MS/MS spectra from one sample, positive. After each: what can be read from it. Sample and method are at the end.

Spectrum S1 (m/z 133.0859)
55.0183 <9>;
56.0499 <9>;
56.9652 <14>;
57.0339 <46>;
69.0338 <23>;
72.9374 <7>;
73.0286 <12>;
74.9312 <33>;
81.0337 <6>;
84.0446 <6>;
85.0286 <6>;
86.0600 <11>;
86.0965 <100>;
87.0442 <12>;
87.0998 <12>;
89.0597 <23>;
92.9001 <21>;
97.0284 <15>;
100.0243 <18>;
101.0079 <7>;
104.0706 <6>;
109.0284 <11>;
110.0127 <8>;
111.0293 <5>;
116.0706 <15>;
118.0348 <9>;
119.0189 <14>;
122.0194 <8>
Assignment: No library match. Formula: undetermined. Neutral losses: C2H6O to 87.0442. Fragments with one fitting formula: 104.0706 C4H10NO2+, 89.0597 C4H9O2+, 87.0442 C4H7O2+, 86.0600 C4H8NO+, 73.0286 C3H5O2+, 57.0339 C3H5O+, 56.0499 C3H6N+. Often a marker: 89.0597 (polyethylene glycol unit); isomers are possible. It comes off at 0.6 min.

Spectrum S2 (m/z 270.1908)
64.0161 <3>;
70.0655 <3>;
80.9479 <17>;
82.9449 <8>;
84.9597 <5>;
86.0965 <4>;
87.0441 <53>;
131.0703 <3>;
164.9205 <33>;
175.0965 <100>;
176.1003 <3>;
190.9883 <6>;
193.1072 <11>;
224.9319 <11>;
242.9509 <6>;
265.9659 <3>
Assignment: C11H28NO6+; most likely C11H24O6 as [M+NH4]+. No structure assigned. A better scan would help confirm this. Estimated probability 0.72. It comes off at 0.6 min.
Fragment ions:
  87.0441 C4H7O2+
  175.0965 C8H15O4+
  193.1072 C8H17O5+

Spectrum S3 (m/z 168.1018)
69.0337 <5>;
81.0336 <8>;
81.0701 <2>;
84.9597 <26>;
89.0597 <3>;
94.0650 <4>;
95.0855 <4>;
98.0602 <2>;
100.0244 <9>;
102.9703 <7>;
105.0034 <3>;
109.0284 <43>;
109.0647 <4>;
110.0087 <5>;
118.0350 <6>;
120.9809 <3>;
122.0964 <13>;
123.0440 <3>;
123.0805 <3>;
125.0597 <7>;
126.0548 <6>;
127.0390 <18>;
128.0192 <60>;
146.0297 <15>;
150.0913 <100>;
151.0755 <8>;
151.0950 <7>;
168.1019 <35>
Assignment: Tentative composition C9H14NO2+. Estimated probability 0.63. It comes off at 0.6 min.
Fragment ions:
  69.0337 C4H5O+
  81.0336 C5H5O+
  94.0650 C6H8N+
  109.0284 C6H5O2+
  122.0964 C8H12N+
  125.0597 C7H9O2+
  126.0548 C6H8NO2+
  150.0913 C9H12NO+
  151.0755 C9H11O2+
  168.1019 C9H14NO2+ precursor

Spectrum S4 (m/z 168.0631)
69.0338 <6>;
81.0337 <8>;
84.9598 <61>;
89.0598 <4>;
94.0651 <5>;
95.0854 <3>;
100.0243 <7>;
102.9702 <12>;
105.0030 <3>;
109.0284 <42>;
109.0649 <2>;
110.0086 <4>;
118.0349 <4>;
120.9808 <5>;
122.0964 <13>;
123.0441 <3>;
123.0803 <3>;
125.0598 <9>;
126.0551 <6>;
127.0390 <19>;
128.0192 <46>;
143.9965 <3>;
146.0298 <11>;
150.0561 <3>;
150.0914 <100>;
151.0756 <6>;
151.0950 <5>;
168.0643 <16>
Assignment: Tentative composition C6H11NNaO3+. This ion alone may not settle the call. Some main peaks are unassigned, so the spectrum may be mixed. It comes off at 0.6 min.

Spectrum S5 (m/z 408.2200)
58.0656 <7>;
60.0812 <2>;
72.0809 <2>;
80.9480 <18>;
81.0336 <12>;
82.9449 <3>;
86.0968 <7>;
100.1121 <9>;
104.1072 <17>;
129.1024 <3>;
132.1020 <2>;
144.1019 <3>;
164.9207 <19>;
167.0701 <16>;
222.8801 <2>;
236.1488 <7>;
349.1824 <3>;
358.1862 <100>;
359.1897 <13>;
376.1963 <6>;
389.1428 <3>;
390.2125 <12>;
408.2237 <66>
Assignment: Tentative composition C18H34NO9+. Estimated probability 0.51. It comes off at 0.7 min.
Fragment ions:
  58.0656 C3H8N+
  81.0336 C5H5O+
  86.0968 C5H12N+
  100.1121 C6H14N+
  104.1072 C5H14NO+
  167.0701 C9H11O3+
  236.1488 C10H22NO5+
  358.1862 C17H28NO7+
  376.1963 C17H30NO8+
  390.2125 C18H32NO8+
  408.2237 C18H34NO9+ precursor

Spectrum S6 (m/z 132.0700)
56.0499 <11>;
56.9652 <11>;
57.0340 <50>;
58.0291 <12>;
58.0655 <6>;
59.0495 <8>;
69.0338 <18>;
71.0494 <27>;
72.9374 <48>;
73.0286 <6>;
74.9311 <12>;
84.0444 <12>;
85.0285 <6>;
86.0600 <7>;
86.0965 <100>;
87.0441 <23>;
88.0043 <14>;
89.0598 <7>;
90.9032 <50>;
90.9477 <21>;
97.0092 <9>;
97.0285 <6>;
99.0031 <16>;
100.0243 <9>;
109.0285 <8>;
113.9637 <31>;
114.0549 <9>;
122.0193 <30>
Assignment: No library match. Formula: undetermined. Fragments with one fitting formula: 86.0965 C5H12N+, 58.0655 C3H8N+. Often a marker: 86.0965 (leucine or isoleucine immonium); isomers are possible. It comes off at 0.7 min.

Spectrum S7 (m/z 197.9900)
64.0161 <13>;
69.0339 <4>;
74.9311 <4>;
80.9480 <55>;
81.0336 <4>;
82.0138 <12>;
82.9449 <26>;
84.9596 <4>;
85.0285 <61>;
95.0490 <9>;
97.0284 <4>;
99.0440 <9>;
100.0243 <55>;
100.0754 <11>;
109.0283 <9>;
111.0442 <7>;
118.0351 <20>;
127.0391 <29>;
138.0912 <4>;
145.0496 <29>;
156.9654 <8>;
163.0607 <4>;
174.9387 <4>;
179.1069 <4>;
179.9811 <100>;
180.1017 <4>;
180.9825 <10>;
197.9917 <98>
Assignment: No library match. Formula: undetermined. It comes off at 0.7 min.

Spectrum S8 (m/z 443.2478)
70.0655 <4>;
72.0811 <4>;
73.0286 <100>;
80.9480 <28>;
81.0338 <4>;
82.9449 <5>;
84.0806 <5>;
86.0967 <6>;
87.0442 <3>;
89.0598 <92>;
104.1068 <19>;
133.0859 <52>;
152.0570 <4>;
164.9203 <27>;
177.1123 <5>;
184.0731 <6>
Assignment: C19H39O11+; most likely C19H38O11 as [M+H]+. No structure assigned. Estimated probability 0.73. It comes off at 0.7 min.
Fragment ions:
  73.0286 C3H5O2+
  89.0598 C4H9O2+
  177.1123 C8H17O4+
Ranked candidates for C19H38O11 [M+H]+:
  O=COCCOCCOCCOCCOCCOCCOCCOCCOCCO (in silico), p=17%
  O=C(O)CCOCCOCCOCCOCCOCCOCCOCCOCCO, p=5%
  none of these, p=78%

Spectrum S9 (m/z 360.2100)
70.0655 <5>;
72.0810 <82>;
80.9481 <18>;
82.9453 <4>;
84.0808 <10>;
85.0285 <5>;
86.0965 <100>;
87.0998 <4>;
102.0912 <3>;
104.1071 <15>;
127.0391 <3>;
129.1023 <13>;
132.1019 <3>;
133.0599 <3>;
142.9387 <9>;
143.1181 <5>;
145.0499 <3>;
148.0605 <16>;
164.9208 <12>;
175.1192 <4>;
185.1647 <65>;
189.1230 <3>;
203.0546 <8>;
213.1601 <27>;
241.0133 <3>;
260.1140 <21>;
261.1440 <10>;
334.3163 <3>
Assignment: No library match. Tentative formulas, best first: C20H30N3OS+ (52% of fragment height). Fragments with one fitting formula: 143.1181 C7H15N2O+, 129.1023 C6H13N2O+, 104.1071 C5H14NO+, 86.0965 C5H12N+, 84.0808 C5H10N+, 72.0810 C4H10N+. Often a marker: 104.1071 (choline), 86.0965 (leucine or isoleucine immonium); isomers are possible. It comes off at 0.8 min.

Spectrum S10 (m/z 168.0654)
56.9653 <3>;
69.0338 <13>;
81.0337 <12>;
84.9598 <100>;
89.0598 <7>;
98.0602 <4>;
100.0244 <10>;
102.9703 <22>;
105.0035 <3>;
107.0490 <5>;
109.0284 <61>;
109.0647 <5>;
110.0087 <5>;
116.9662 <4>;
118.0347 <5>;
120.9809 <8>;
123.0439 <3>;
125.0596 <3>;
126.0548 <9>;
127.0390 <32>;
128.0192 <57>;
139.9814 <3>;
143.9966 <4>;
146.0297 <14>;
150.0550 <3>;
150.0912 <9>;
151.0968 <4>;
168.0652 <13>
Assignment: The ion is C8H10NO3+. Some main peaks are unassigned, so the spectrum may be mixed. It comes off at 0.8 min.

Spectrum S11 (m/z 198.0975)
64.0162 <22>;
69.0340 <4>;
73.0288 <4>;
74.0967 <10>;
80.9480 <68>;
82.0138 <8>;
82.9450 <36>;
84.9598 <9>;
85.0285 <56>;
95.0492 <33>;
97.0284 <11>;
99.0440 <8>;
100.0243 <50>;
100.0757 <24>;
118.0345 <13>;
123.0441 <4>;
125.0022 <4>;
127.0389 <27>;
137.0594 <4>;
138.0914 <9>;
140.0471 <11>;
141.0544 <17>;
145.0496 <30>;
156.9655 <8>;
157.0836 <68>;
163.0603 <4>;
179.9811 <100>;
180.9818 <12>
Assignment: The ion is C6H16NO6+. Some main peaks are unassigned, so the spectrum may be mixed. It comes off at 0.8 min.

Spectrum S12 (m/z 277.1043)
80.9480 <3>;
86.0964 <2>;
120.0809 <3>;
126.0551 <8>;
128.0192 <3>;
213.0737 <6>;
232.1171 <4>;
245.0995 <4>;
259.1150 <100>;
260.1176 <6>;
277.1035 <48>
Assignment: Tentative composition C10H22KO6+. This ion alone may not settle the call. It comes off at 0.9 min.

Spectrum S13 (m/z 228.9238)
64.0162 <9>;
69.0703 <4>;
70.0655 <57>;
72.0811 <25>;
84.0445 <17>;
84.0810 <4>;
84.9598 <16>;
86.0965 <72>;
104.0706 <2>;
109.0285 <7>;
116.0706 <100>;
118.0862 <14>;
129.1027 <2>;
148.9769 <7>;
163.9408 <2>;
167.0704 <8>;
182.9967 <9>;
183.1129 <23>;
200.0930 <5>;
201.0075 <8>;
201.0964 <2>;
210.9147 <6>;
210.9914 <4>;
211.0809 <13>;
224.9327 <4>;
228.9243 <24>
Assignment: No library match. Formula: undetermined. It comes off at 0.9 min.

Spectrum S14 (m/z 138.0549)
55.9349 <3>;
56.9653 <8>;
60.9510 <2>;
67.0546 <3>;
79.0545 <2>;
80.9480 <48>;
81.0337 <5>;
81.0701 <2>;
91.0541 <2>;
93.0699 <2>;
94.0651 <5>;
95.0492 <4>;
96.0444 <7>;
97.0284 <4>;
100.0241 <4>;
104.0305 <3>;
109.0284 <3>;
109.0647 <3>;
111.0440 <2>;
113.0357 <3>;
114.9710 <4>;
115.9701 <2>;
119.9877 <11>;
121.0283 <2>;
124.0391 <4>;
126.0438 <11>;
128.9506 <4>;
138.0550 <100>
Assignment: The ion is C7H8NO2+. It comes off at 0.9 min.

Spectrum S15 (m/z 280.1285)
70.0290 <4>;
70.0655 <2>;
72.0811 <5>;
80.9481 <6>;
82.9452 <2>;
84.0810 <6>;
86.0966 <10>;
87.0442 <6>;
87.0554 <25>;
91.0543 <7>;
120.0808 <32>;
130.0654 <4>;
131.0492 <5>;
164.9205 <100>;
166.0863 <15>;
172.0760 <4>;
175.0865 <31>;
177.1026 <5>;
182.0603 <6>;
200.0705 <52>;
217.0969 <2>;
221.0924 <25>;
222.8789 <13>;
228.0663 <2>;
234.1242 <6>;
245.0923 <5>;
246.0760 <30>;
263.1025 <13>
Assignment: [M+H]+ of C13H17N3O4: asparaginyl-phenylalanine, NC(=O)CC(N)C(=O)NC(Cc1ccccc1)C(=O)O, or an isomer much like it. Class: Carboxylic acids and derivatives. Estimated probability 0.91. It comes off at 0.9 min.
Fragment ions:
  72.0811 C4H10N+
  84.0810 C5H10N+
  86.0966 C5H12N+
  87.0442 C4H7O2+
  87.0554 C3H7N2O+
  91.0543 C7H7+
  120.0808 C8H10N+
  130.0654 C9H8N+
  131.0492 C9H7O+
  166.0863 C9H12NO2+
  172.0760 C11H10NO+
  175.0865 C10H11N2O+
  177.1026 C10H13N2O+
  182.0603 C12H8NO+
  200.0705 C12H10NO2+
  221.0924 C11H13N2O3+
  234.1242 C12H16N3O2+
  245.0923 C13H13N2O3+
  263.1025 C13H15N2O4+
Ranked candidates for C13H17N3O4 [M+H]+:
  asparaginyl-phenylalanine, NC(=O)CC(N)C(=O)NC(Cc1ccccc1)C(=O)O, p=91%
  none of these, p=9%

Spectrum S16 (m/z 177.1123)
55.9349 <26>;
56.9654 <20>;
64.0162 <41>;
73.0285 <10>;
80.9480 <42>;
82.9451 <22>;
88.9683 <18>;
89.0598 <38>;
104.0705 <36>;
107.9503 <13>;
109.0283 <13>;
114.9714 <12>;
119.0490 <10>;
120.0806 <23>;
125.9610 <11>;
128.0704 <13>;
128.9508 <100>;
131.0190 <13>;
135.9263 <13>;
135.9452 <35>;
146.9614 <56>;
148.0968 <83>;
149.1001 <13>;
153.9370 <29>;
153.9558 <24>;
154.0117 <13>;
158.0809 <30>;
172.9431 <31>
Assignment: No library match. Formula: undetermined. Fragments with one fitting formula: 148.0968 C6H14NO3+, 120.0806 C8H10N+, 104.0705 C4H10NO2+, 89.0598 C4H9O2+, 73.0285 C3H5O2+. Often a marker: 120.0806 (phenylalanine immonium), 89.0598 (polyethylene glycol unit); isomers are possible. It comes off at 0.9 min.

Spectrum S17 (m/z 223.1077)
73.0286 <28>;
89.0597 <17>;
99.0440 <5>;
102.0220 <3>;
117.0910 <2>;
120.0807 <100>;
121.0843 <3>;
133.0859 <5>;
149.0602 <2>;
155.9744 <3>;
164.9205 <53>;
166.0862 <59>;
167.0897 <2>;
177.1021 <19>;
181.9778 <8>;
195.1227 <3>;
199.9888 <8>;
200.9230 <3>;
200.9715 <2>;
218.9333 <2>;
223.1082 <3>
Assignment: Tentatively Glycyl-phenylalanine, NCC(=O)NC(Cc1ccccc1)C(=O)O or a related isomer (C11H14N2O3, [M+H]+). Estimated probability 0.58. It comes off at 0.9 min.
Fragment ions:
  73.0286 C3H5O2+
  99.0440 C5H7O2+
  120.0807 C8H10N+
  166.0862 C9H12NO2+
  177.1021 C10H13N2O+
  223.1082 C11H15N2O3+ precursor
Ranked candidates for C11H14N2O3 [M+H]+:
  Glycyl-phenylalanine, NCC(=O)NC(Cc1ccccc1)C(=O)O, p=58%
  2-(methylcarbamoylamino)-3-phenylpropanoic acid, CNC(=O)NC(Cc1ccccc1)C(=O)O, p=6%
  none of these, p=36%

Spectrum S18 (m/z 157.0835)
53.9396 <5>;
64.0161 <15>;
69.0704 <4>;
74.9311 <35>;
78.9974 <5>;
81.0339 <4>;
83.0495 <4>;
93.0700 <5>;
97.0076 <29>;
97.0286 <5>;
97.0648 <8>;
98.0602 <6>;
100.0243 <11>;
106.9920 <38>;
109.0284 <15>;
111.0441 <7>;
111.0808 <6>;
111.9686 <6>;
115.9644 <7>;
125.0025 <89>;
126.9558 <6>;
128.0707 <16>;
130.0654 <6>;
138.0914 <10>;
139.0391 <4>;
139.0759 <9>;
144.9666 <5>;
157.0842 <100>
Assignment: Tentative composition C6H14NaO3+. Some main peaks are unassigned, so the spectrum may be mixed. It comes off at 0.9 min.

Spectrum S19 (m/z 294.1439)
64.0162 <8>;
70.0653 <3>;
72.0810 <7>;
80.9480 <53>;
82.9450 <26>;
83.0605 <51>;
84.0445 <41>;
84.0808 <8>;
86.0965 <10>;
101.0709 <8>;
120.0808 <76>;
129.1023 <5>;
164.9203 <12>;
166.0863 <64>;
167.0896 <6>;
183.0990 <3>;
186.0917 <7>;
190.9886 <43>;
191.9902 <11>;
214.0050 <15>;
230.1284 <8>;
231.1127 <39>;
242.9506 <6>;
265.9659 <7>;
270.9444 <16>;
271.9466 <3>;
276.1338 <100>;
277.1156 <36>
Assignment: Tentatively Gln-Phe, NC(=O)CCC(N)C(=O)NC(Cc1ccccc1)C(=O)O or a related isomer (C14H19N3O4, [M+H]+). Class: Carboxylic acids and derivatives. Estimated probability 0.65. It comes off at 0.9 min.
Fragment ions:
  72.0810 C4H10N+
  83.0605 C4H7N2+
  84.0445 C4H6NO+
  84.0808 C5H10N+
  86.0965 C5H12N+
  101.0709 C4H9N2O+
  120.0808 C8H10N+
  129.1023 C6H13N2O+
  166.0863 C9H12NO2+
  186.0917 C12H12NO+
  230.1284 C13H16N3O+
  231.1127 C13H15N2O2+
  276.1338 C14H18N3O3+
Ranked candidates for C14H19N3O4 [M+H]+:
  Gln-Phe, NC(=O)CCC(N)C(=O)NC(Cc1ccccc1)C(=O)O, p=65%
  none of these, p=35%

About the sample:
Source given for the study: environmental samples
Mass spectrometer: Q Exactive
Study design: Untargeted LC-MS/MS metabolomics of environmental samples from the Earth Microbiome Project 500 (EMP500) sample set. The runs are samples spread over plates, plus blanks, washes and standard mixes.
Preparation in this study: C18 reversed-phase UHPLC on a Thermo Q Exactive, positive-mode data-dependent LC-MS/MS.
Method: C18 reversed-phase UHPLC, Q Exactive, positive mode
Study: EMP 500 Metabolomics
Repository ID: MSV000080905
